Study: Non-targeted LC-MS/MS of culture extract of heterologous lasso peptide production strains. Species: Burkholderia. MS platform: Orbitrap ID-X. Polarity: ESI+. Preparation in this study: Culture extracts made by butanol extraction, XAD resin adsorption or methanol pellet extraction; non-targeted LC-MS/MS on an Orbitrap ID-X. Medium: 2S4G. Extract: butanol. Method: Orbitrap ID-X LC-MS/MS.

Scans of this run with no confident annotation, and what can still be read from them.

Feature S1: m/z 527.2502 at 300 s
{"mz": 84.0807, "i": 1000} = C5H10N+
{"mz": 439.1506, "i": 954} = C23H23N2O7+ loss of C4H12N2
{"mz": 303.1345, "i": 271} = C16H19N2O4+
{"mz": 192.0656, "i": 123} = C10H10NO3+
{"mz": 220.0972, "i": 97} = C12H14NO3+
{"mz": 275.1396, "i": 97} = C15H19N2O3+
{"mz": 137.0233, "i": 94} = C7H5O3+
{"mz": 72.0807, "i": 89} = C4H10N+
{"mz": 86.0963, "i": 75} = C5H12N+
{"mz": 527.2520, "i": 51} = precursor
Annotation?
Best ion formula, uncertain: C27H35N4O7+. Confidence 0.59.

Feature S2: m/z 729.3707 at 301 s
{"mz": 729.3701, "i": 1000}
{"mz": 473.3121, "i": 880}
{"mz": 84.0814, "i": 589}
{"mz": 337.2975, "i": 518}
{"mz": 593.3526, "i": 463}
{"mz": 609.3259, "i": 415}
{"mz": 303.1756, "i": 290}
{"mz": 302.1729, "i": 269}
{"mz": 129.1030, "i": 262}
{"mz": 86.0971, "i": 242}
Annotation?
Fragments with one fitting formula: 84.0814 C5H10N+. Possible markers: 84.0814 (lysine or pipecolate immonium).

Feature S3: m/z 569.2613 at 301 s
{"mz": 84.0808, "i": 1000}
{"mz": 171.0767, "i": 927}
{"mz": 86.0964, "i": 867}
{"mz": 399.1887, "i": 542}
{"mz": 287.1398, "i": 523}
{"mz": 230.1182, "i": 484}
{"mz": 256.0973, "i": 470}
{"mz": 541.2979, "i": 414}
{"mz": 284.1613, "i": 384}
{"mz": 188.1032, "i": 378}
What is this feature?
Fragments with one fitting formula: 171.0767 C7H11N2O3+, 86.0964 C5H12N+, 84.0808 C5H10N+. Possible markers: 86.0964 (leucine or isoleucine immonium), 84.0808 (lysine or pipecolate immonium). Candidate ion formulas, none certain: C29H37N4O8+ (score 0.10, explains 91%).
